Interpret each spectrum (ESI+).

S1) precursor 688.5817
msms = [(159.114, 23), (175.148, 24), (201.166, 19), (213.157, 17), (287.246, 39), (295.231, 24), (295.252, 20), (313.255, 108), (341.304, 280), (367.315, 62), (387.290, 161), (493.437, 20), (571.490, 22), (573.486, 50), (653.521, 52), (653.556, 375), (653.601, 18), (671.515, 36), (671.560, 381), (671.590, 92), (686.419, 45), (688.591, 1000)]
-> Ion C43H78NO5+, likely [M+NH4]+ of C43H74O5; structure open. A better scan would help confirm this. RT 492 s.

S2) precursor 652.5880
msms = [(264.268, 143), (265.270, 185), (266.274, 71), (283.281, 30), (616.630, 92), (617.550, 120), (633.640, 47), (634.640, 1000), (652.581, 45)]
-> The ion is C40H78NO5+. A better scan would help confirm this. Some main peaks are unassigned, so the spectrum may be mixed. RT 502 s.

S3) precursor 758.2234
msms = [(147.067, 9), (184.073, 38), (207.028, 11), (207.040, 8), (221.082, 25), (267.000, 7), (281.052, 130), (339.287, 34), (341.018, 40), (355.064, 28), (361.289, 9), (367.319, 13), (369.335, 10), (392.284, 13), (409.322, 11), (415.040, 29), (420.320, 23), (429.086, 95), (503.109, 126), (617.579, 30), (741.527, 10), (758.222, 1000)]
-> Reads as siloxane background ion. RT 514 s.

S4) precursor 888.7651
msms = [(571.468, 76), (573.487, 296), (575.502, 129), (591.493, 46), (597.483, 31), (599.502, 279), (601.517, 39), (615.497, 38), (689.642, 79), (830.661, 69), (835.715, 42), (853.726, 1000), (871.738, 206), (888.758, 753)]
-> Assigned ions: 871.738 C55H99O7+, 853.726 C55H97O6+, 689.642 C45H85O4+, 599.502 C39H67O4+, 575.502 C37H67O4+, 573.487 C37H65O4+. Ion C55H102NO7+, likely [M+NH4]+ of C55H98O7; structure open. RT 536 s.

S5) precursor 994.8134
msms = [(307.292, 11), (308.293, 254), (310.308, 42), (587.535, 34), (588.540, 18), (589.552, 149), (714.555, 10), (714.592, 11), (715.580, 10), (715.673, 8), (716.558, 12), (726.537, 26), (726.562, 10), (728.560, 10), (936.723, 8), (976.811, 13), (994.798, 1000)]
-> Assigned ions: 589.552 C39H73O3+, 308.293 C20H38NO+. Ion C59H113NO8P+, likely [M+H]+ of C59H112NO8P; structure open. Class: Glycerophospholipids. RT 539 s.
Structure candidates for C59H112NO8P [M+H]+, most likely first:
  CCCCCCCCC=CCCCCCCCCOCC(COP(=O)(O)OCCNC(=O)CCCCCCCC=CCCCCCCCC)OC(=O)CCCCCCCC=CCCCCCCCC: 0.30
  not listed: 0.70

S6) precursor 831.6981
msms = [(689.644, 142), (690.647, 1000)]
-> Best ion formula, uncertain: C47H96N2O7P+. This ion alone may not settle the call. RT 540 s.

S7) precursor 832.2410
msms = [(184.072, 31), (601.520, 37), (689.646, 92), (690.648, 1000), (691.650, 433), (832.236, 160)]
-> Reads as siloxane background ion. A better scan would help confirm this. RT 540 s.

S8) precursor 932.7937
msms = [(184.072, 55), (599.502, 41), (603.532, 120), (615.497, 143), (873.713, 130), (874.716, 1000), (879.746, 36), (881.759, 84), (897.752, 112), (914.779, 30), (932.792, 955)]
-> Precursor loses H2O + NH3 to 897.752, C3H9N to 873.713. RT 556 s.

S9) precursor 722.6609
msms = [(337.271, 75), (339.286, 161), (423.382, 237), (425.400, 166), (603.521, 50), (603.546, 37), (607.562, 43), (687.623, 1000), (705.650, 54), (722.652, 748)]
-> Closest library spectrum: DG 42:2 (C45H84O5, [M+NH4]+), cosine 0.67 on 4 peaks; too weak to name it. Precursor loses H2O + NH3 to 687.623. RT 562 s.

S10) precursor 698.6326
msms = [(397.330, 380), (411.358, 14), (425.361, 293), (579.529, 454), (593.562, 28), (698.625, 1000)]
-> Peaks explained: 579.529 C37H71O4+, 425.361 C26H49O4+, 397.330 C24H45O4+. Best ion formula, uncertain: C42H84NO6+. RT 564 s.

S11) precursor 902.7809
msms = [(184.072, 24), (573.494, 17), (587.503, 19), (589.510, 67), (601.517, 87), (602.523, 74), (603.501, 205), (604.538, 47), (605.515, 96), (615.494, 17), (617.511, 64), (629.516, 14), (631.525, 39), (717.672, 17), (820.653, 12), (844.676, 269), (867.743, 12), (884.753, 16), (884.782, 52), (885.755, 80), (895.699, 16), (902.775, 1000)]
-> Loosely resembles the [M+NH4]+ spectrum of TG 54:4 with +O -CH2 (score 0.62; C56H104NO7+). Precursor loses NH3 to 885.755. RT 565 s.

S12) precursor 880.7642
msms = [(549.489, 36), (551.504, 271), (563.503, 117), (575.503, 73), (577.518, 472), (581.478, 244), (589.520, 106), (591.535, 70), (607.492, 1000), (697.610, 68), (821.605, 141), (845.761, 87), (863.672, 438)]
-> Best ion formula, uncertain: C53H102NO8+. RT 568 s.

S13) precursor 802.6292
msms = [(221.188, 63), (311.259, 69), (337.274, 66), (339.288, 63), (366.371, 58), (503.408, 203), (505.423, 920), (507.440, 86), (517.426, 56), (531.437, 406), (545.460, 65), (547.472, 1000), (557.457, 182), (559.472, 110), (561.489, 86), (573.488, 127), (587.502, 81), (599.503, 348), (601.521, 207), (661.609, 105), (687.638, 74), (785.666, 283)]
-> Probably PE 40:1, C45H88NO8P, as [M+H]+. A better scan would help confirm this. RT 570 s.

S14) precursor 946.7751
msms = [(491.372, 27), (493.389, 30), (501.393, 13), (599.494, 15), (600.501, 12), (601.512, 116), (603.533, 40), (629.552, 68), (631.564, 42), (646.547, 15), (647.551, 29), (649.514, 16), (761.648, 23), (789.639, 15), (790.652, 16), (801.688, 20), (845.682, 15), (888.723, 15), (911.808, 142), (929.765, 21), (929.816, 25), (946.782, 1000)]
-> Best ion formula, uncertain: C61H102NO6+. What was isolated is the M+2 isotope of that ion. RT 586 s.

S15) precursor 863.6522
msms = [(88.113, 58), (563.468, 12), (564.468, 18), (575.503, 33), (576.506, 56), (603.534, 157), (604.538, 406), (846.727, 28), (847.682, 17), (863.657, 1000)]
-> Best ion formula, uncertain: C53H92KO6+. RT 588 s.

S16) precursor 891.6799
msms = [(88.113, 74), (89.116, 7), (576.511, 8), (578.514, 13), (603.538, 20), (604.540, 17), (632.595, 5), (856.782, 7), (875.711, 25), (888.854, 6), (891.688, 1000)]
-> Best ion formula, uncertain: C55H96KO6+. This ion alone may not settle the call. RT 603 s.

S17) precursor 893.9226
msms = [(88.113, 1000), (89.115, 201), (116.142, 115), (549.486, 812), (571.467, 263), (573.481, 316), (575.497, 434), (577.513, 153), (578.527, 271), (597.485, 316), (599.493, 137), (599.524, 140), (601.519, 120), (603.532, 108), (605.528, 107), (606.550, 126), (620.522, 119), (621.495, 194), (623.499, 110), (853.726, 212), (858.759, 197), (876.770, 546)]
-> Small ions: 116.142 C7H18N+, 88.113 C5H14N+. RT 605 s.

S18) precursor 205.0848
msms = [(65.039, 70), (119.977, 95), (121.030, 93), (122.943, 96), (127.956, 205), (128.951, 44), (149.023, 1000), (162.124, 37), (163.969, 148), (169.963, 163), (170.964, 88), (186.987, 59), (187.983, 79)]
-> Fragments: 149.023 C8H5O3+, 65.039 C5H5+. [M+H-H2O]+ of C12H14O4; probably Monobutyl phthalate, CCCCOC(=O)c1ccccc1C(=O)O or a near isomer. Class: Benzene and substituted derivatives. RT 645 s.
Structure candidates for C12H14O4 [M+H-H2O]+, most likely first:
  Monobutyl phthalate, CCCCOC(=O)c1ccccc1C(=O)O: 0.39
  not listed: 0.61

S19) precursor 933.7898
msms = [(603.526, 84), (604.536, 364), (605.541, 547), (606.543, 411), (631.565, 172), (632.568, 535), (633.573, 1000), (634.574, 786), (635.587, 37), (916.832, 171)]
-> The ion is C59H106NaO6+. This ion alone may not settle the call. RT 647 s.

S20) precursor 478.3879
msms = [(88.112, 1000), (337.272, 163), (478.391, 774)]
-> Peaks explained: 337.272 C21H37O3+, 88.112 C5H14N+. Best ion formula, uncertain: C29H52NO4+. Class: Steroids and steroid derivatives. RT 648 s.

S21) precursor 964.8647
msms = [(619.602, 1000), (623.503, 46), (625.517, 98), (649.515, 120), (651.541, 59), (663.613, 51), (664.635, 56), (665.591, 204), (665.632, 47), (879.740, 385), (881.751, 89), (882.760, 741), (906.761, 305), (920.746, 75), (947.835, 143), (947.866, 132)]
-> Best ion formula, uncertain: C63H114NO5+. A better scan would help confirm this. RT 671 s.

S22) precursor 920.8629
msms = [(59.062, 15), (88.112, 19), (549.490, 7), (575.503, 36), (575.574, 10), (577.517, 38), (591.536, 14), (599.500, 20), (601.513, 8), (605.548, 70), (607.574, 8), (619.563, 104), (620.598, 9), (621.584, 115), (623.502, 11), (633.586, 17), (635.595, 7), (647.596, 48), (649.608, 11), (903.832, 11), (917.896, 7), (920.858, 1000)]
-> Main product ions: 903.832 C58H111O6+, 647.596 C42H79O4+, 619.563 C40H75O4+, 605.548 C39H73O4+, 591.536 C38H71O4+, 577.517 C37H69O4+. The ion is C58H114NO6+. Class: Glycerolipids. RT 674 s.

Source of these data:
Source: Mus musculus
Sample: time: 24 weeks of age; treatment: high-fat diet plus streptozotocin; strain: C57BL/6; material: sciatic nerve
Study: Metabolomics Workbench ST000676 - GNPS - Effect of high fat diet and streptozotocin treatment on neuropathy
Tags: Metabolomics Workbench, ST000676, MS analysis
